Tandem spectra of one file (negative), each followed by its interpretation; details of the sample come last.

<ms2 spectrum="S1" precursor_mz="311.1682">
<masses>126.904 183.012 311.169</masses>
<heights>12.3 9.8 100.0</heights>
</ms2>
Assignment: Ion formula C17H27O3S-; adduct and structure open. A better scan would help confirm this. Eluted at 409 s.

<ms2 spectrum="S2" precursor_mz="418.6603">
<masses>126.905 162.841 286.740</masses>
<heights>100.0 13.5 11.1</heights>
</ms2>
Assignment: Reads as inorganic or metal-containing ion. Confidence 0.80. Eluted at 414 s.

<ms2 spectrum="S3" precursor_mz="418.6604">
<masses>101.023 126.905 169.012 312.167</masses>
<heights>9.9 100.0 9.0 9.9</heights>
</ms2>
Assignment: Reads as inorganic or metal-containing ion. A better scan would help confirm this. Confidence 0.78. Eluted at 416 s.

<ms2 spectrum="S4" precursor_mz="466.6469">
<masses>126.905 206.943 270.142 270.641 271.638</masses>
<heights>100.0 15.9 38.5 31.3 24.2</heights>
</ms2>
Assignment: Reads as inorganic or metal-containing ion. A better scan would help confirm this. Confidence 0.78. Eluted at 416 s.

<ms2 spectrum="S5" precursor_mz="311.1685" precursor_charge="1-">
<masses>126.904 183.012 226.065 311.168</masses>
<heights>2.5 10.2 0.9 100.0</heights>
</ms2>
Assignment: C17H27O3S-; most likely C17H28O3S as [M-H]-. No structure assigned. Likely class: Benzene and substituted derivatives. Confidence 0.96. Eluted at 416 s.
Possible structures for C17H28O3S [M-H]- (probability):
  C11-LAS, CCCCCCC(CCCC)c1ccc(S(=O)(=O)O)cc1 22%
  not listed 78%

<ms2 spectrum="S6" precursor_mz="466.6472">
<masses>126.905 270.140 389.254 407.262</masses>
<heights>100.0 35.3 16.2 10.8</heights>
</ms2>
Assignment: Reads as inorganic or metal-containing ion. Confidence 0.80. Eluted at 418 s.

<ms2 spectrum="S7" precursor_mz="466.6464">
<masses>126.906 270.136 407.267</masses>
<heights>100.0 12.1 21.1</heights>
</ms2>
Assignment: Reads as inorganic or metal-containing ion. Confidence 0.80. Eluted at 420 s.

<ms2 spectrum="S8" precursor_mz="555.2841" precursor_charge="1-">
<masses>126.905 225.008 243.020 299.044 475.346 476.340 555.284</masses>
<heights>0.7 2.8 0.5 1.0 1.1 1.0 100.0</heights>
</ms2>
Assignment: Assigned ions: 299.044 C9H15O9S-, 225.008 C6H9O7S-. C25H47O11S-; most likely C25H48O11S as [M-H]-. No structure assigned. Likely class: Glycerolipids. Confidence 0.88. Eluted at 421 s.

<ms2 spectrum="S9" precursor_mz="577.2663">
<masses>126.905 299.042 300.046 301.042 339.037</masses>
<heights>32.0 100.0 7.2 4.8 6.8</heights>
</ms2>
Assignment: A weak lead: SQMG 16:0, C25H48O11S, [M+Na-2H]-. This ion alone may not settle the call. Confidence 0.55. Eluted at 422 s.

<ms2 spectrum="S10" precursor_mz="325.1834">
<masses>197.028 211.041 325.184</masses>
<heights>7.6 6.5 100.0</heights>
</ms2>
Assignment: C18H29O3S-; most likely C18H30O3S as [M-H]-. No structure assigned. Likely class: Benzene and substituted derivatives. A better scan would help confirm this. Confidence 0.77. Eluted at 425 s.
Possible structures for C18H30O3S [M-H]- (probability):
  Dodecylbenzenesulfonic acid, CCCCCCCCCCCCc1ccc(S(=O)(=O)O)cc1 27%
  2-dodecylbenzenesulfonic acid, CCCCCCCCCCCCc1ccccc1S(=O)(=O)O 6%
  4-dodecan-3-ylbenzenesulfonic acid, CCCCCCCCCC(CC)c1ccc(S(=O)(=O)O)cc1 5%
  not listed 62%

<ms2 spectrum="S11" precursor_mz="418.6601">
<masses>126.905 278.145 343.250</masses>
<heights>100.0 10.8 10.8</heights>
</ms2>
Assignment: Reads as inorganic or metal-containing ion. A better scan would help confirm this. Confidence 0.78. Eluted at 429 s.

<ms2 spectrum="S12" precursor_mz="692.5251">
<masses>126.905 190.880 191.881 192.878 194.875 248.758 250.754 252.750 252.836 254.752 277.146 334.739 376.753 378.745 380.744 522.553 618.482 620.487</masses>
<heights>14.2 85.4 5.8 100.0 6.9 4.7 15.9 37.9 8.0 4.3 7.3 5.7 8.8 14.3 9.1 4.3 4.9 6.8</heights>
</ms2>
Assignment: Reads as inorganic or metal-containing ion. Confidence 0.80. Eluted at 430 s.

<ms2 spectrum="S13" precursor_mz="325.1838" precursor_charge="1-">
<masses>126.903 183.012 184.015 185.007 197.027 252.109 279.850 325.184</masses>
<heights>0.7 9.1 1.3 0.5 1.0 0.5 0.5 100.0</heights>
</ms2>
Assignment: C18H29O3S-; most likely C18H30O3S as [M-H]-. No structure assigned. Likely class: Benzene and substituted derivatives. A better scan would help confirm this. Confidence 0.93. Eluted at 431 s.
Possible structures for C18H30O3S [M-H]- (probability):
  4-dodecan-3-ylbenzenesulfonic acid, CCCCCCCCCC(CC)c1ccc(S(=O)(=O)O)cc1 17%
  4-dodecan-2-ylbenzenesulfonic acid, CCCCCCCCCCC(C)c1ccc(S(=O)(=O)O)cc1 7%
  Dodecylbenzenesulfonic acid, CCCCCCCCCCCCc1ccc(S(=O)(=O)O)cc1 5%
  not listed 71%

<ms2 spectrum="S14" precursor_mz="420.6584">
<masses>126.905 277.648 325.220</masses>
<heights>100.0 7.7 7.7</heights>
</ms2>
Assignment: Reads as inorganic or metal-containing ion. A better scan would help confirm this. Confidence 0.78. Eluted at 431 s.

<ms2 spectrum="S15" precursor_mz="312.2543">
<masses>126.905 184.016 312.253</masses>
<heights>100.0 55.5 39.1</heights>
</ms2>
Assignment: Ion formula probably C18H34NO3-. A better scan would help confirm this. Eluted at 432 s.

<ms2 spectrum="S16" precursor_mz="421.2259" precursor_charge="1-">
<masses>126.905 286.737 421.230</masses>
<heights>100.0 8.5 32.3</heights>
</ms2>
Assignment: Ion formula probably C20H37O7S-. A better scan would help confirm this. Some main peaks are unassigned, so the spectrum may be mixed. The spectrum may be mixed. Eluted at 434 s.

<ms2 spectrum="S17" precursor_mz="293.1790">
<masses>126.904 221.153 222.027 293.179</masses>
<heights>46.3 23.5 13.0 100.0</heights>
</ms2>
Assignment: Ion formula C14H29O4S-; adduct and structure open. A better scan would help confirm this. Eluted at 435 s.

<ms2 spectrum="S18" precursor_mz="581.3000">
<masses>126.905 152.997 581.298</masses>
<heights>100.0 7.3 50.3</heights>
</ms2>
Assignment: Ion formula probably C27H49O11S-. A better scan would help confirm this. Some main peaks are unassigned, so the spectrum may be mixed. Eluted at 435 s.

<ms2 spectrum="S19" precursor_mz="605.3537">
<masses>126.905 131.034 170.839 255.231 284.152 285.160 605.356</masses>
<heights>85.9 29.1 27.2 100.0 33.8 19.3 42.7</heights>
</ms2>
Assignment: Ion formula probably C30H53O12-. A better scan would help confirm this. Eluted at 435 s.

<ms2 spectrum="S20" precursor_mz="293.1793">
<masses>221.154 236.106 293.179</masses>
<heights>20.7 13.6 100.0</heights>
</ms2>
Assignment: Ion formula C14H29O4S-; adduct and structure open. A better scan would help confirm this. Confidence 0.96. Eluted at 436 s.
Possible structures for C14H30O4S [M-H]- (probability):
  sodium-tetradecyl-sulfate, CCCCC(CC)CCC(CC(C)C)OS(=O)(=O)O 31%
  Myristyl sulfate, CCCCCCCCCCCCCCOS(=O)(=O)O 3%
  not listed 66%

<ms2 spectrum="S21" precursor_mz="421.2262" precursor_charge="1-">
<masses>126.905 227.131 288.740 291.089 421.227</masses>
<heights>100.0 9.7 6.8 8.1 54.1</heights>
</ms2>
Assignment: Ion formula probably C20H37O7S-. A better scan would help confirm this. Some main peaks are unassigned, so the spectrum may be mixed. Eluted at 438 s.

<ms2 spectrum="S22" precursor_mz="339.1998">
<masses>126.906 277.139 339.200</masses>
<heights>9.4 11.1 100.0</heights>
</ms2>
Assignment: Ion formula probably C19H31O3S-. A better scan would help confirm this. Eluted at 438 s.

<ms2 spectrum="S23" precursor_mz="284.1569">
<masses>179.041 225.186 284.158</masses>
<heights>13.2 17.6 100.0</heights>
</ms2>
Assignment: Reads as multiply charged ion. This ion alone may not settle the call. Confidence 0.90. Eluted at 441 s.

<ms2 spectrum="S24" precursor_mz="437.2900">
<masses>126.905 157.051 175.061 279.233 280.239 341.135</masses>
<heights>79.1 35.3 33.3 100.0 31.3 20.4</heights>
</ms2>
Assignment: Fragments: 279.233 C18H31O2-, 157.051 C7H9O4-. Ion formula probably C25H41O6-. Confidence 0.56. Eluted at 452 s.

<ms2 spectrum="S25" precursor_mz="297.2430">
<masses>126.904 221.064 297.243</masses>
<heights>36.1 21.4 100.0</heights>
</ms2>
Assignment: Ion formula C18H33O3-; adduct and structure open. A better scan would help confirm this. Eluted at 455 s.

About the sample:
Sample origin: Asparagopsis taxiformis
Instrument: Bruker timsTOF
Preparation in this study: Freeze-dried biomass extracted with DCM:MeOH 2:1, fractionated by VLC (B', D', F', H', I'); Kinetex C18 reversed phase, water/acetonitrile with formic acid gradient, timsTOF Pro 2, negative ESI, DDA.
Run details: time: Summer; extract: crude extract; sampling year: 2021; material: gametophyte thalli; site: Shikmona
Dataset: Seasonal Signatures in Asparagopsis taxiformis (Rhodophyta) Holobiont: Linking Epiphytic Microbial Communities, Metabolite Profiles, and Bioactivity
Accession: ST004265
